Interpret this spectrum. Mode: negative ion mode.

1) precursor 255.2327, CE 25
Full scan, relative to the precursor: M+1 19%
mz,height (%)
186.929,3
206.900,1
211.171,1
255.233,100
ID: Reads as inorganic or metal-containing ion. A better scan would help confirm this. RT 278 s.

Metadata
MS platform: Thermo Q Exactive Plus Orbitrap
Preparation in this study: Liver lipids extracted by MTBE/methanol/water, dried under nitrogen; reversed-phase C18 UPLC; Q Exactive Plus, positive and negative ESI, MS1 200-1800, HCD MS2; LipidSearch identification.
Method: negative mode, reversed phase C18
Run type: pooled QC
Sample: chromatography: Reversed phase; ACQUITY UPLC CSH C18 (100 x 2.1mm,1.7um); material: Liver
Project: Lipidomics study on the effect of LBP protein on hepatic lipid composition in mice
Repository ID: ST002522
